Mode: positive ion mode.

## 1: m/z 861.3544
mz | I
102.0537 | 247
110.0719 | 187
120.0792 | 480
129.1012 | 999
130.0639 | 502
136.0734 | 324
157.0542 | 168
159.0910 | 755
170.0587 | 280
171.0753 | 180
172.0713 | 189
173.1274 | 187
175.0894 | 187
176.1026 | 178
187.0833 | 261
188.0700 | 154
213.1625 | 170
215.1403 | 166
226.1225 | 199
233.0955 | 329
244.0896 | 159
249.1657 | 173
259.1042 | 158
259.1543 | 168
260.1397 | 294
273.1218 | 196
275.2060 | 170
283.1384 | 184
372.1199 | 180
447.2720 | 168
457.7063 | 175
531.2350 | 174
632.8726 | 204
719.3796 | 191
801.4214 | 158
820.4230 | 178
By mass alone: 159.0910 C10H11N2+, 102.0537 C4H8NO2+. Often a marker: 159.0910 (tryptophan immonium); isomers are possible. Retention time: 333 s.

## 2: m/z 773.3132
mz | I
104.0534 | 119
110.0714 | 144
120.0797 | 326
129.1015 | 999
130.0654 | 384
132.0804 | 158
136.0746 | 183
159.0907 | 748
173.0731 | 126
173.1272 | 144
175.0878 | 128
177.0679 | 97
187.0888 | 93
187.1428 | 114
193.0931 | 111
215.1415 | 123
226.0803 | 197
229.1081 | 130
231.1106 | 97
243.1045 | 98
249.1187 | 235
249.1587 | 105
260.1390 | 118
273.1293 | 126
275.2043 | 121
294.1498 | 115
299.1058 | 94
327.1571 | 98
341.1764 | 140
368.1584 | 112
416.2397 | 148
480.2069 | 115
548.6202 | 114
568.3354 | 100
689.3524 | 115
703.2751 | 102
By mass alone: 159.0907 C10H11N2+, 132.0804 C9H10N+, 130.0654 C9H8N+. Often a marker: 159.0907 (tryptophan immonium), 130.0654 (indole methylene); isomers are possible. Retention time: 333 s.

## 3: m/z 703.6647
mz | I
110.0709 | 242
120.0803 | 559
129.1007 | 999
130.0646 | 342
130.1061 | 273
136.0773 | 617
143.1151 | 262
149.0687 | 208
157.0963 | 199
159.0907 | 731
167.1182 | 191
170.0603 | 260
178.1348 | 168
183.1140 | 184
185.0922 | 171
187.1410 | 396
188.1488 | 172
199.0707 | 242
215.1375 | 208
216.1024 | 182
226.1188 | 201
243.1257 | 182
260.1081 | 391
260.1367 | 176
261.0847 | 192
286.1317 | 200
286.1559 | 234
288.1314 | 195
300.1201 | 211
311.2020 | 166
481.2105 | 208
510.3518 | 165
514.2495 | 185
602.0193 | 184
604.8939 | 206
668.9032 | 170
By mass alone: 167.1182 C9H15N2O+, 159.0907 C10H11N2+, 130.0646 C9H8N+, 120.0803 C8H10N+. Often a marker: 159.0907 (tryptophan immonium), 130.0646 (indole methylene), 120.0803 (phenylalanine immonium); isomers are possible. Retention time: 334 s.

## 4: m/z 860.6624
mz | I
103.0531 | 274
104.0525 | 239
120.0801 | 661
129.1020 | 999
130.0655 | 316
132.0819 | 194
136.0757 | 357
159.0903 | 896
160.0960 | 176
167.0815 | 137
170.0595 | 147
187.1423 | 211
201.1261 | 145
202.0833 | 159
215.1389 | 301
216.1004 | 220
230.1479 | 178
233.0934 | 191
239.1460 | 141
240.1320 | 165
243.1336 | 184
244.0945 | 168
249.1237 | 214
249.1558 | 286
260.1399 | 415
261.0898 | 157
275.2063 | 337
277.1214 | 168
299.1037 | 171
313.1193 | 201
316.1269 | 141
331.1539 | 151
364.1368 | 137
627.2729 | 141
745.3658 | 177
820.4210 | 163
By mass alone: 130.0655 C9H8N+, 120.0801 C8H10N+. Often a marker: 130.0655 (indole methylene), 120.0801 (phenylalanine immonium); isomers are possible. Retention time: 338 s.

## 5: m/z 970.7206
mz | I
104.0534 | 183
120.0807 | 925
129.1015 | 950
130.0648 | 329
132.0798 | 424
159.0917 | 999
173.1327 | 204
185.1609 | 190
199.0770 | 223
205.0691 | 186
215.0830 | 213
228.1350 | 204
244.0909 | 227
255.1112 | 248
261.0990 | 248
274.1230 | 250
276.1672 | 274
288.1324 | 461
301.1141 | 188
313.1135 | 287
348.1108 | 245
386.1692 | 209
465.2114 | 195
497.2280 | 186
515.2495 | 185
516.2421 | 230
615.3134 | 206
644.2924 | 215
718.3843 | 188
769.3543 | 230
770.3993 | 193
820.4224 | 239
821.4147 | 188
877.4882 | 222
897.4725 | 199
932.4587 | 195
By mass alone: 173.1327 C13H17+, 130.0648 C9H8N+, 120.0807 C8H10N+. Often a marker: 130.0648 (indole methylene), 120.0807 (phenylalanine immonium); isomers are possible. Retention time: 340 s.

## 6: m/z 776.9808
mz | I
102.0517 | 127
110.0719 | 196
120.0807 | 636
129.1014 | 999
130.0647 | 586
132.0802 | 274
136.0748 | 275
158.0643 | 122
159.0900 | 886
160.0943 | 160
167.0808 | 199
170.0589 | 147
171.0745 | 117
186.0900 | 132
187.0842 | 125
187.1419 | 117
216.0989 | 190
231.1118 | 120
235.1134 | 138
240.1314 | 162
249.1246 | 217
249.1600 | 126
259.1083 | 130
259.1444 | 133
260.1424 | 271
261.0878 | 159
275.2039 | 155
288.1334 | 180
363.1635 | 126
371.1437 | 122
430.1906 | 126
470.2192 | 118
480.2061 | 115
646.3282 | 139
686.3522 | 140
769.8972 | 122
By mass alone: 132.0802 C9H10N+, 130.0647 C9H8N+, 120.0807 C8H10N+. Often a marker: 130.0647 (indole methylene), 120.0807 (phenylalanine immonium); isomers are possible. Retention time: 342 s.

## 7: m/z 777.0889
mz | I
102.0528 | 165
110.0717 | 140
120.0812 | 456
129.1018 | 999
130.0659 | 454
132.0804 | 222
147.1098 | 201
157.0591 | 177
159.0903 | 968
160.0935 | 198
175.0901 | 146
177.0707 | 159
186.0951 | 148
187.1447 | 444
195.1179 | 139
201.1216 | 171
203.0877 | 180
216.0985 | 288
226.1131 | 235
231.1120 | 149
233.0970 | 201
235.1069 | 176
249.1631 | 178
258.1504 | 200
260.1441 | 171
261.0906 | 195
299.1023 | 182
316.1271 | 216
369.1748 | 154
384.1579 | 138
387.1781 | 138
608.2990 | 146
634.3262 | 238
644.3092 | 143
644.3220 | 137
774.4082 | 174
By mass alone: 132.0804 C9H10N+, 130.0659 C9H8N+, 120.0812 C8H10N+. Often a marker: 130.0659 (indole methylene), 120.0812 (phenylalanine immonium); isomers are possible. Retention time: 344 s.

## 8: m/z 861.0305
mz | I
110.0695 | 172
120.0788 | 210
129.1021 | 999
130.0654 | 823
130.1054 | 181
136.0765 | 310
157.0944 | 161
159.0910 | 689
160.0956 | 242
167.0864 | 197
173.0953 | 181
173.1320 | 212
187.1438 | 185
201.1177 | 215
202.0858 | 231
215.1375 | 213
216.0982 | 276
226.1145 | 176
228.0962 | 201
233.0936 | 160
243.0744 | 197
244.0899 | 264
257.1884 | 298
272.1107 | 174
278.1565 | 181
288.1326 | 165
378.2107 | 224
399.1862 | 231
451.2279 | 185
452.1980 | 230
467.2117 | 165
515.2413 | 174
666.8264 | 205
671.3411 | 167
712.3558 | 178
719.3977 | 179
By mass alone: 173.1320 C13H17+, 159.0910 C10H11N2+, 130.0654 C9H8N+. Often a marker: 159.0910 (tryptophan immonium), 130.0654 (indole methylene); isomers are possible. Retention time: 346 s.

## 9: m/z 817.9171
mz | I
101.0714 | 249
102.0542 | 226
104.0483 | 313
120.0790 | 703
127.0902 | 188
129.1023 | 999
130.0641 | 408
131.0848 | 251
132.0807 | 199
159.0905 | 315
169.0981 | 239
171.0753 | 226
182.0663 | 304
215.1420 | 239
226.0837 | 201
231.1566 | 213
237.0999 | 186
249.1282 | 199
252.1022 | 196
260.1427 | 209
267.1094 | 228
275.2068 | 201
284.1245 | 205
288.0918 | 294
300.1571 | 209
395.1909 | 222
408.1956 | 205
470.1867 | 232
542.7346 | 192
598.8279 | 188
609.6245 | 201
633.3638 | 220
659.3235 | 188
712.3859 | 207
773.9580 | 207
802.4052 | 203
By mass alone: 132.0807 C9H10N+, 131.0848 C10H11+, 102.0542 C4H8NO2+, 101.0714 C4H9N2O+. Retention time: 351 s.

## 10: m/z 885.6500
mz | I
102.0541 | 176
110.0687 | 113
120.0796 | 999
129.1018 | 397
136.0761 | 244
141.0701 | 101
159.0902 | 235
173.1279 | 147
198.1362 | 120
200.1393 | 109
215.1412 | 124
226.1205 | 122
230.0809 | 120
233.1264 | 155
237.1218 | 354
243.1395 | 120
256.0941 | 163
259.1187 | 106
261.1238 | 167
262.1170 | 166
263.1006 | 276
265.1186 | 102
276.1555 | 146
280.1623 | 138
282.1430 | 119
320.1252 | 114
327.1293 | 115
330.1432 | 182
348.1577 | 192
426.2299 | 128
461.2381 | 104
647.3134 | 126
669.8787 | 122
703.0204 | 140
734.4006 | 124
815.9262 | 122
By mass alone: 141.0701 C11H9+, 136.0761 C8H10NO+, 102.0541 C4H8NO2+. Often a marker: 136.0761 (tyrosine immonium); isomers are possible. Retention time: 360 s.

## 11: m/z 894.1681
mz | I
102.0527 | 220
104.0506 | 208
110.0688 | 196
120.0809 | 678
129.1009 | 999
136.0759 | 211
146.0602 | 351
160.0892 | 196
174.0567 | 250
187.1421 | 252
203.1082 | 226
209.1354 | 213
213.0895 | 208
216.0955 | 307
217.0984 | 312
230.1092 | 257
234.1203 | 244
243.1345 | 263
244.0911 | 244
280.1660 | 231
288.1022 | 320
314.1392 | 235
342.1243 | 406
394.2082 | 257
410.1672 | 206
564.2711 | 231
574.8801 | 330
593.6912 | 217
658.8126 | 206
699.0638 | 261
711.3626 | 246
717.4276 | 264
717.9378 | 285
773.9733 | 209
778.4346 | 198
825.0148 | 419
By mass alone: 136.0759 C8H10NO+, 120.0809 C8H10N+. Often a marker: 136.0759 (tyrosine immonium), 120.0809 (phenylalanine immonium); isomers are possible. Retention time: 366 s.

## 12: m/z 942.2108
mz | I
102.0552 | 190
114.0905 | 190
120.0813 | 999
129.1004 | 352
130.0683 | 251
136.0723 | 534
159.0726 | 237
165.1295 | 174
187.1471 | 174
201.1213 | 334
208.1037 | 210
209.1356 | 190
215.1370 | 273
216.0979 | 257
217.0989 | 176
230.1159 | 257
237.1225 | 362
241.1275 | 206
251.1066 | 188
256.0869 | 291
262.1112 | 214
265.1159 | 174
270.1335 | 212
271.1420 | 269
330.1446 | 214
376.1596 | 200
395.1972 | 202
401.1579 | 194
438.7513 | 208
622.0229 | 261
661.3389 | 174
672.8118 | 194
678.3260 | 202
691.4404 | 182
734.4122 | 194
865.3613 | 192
By mass alone: 120.0813 C8H10N+, 102.0552 C4H8NO2+. Often a marker: 120.0813 (phenylalanine immonium); isomers are possible. Retention time: 374 s.

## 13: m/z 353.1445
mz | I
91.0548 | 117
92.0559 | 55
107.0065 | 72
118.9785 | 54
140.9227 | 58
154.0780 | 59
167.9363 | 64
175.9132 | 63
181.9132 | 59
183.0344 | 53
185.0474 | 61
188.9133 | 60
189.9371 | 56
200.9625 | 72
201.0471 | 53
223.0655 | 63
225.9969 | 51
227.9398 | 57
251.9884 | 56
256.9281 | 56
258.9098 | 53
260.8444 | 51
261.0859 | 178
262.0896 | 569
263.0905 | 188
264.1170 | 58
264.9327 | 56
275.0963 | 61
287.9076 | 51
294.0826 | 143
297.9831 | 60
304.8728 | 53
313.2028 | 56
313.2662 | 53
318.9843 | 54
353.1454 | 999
Assigned ions: 275.0963 C19H16P+, 223.0655 C15H12P+. Tentatively Benzyltriphenylphosphonium, c1ccc(C[P+](c2ccccc2)(c2ccccc2)c2ccccc2)cc1 (C25H22P, [M]+). Retention time: 399 s.

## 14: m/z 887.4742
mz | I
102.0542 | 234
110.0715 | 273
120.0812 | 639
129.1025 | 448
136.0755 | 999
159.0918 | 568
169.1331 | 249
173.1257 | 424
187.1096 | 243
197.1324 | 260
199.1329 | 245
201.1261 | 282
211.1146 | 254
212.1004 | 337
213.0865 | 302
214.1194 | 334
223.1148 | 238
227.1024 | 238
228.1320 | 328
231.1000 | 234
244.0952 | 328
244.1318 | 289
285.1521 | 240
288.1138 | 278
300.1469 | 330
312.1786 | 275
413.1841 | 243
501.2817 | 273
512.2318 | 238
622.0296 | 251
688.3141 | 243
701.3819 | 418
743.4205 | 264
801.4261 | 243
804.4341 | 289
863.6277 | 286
By mass alone: 129.1025 C6H13N2O+, 120.0812 C8H10N+, 102.0542 C4H8NO2+. Often a marker: 120.0812 (phenylalanine immonium); isomers are possible. Retention time: 408 s.

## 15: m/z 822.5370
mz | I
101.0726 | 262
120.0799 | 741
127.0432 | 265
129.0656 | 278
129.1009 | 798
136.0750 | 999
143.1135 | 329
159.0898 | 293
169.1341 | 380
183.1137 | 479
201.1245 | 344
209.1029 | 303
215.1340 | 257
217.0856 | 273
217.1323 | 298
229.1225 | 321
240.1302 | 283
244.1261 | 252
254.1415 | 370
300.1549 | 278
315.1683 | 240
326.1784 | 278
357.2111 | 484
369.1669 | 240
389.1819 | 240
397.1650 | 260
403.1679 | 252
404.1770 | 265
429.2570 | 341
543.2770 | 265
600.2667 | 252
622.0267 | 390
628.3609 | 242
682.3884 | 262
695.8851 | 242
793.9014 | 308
By mass alone: 169.1341 C9H17N2O+, 120.0799 C8H10N+. Often a marker: 120.0799 (phenylalanine immonium); isomers are possible. Retention time: 409 s.

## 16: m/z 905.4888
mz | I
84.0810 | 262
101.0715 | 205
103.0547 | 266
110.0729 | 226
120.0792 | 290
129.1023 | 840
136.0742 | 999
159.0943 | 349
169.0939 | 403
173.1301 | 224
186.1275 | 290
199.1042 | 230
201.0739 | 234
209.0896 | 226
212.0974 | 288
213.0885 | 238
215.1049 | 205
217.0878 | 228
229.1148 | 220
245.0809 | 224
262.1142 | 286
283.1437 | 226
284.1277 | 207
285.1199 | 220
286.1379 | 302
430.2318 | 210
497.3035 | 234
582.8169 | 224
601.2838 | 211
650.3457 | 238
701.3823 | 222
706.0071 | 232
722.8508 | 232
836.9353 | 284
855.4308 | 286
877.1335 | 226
By mass alone: 103.0547 C8H7+, 101.0715 C4H9N2O+, 84.0810 C5H10N+. Often a marker: 84.0810 (lysine or pipecolate immonium); isomers are possible. Retention time: 410 s.

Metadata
Organism: Mus musculus
MS platform: maXis
Preparation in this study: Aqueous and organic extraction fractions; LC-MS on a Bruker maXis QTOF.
Extract: aqueous
Dataset: Mouse dataset
Repository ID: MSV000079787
